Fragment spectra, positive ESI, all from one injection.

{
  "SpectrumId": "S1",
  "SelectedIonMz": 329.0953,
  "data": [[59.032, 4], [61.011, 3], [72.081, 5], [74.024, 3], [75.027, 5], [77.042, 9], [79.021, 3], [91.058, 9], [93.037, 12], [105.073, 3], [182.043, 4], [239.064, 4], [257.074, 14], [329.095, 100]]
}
Ion formula C11H18N2NaO8+; adduct and structure open. This ion alone may not settle the call. Elutes at 1.3 min.

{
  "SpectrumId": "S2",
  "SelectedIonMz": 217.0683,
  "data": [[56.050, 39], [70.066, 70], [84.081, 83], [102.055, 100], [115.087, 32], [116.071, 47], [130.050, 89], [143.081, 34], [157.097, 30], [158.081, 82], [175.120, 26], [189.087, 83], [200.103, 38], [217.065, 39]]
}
No confident formula. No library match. Elutes at 1.3 min.

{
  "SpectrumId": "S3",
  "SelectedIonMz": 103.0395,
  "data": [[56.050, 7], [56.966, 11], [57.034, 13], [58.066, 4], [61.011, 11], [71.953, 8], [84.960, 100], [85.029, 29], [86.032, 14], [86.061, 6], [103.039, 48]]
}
Ion C4H7O3+, likely [M+H]+ of C4H6O3; structure open. Some main peaks are unassigned, so the spectrum may be mixed. Elutes at 1.3 min.

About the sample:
Sample origin: Homo sapiens
Study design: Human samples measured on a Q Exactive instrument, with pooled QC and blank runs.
Method: Q Exactive
Project: data grenoble-08-06-2020-blabla
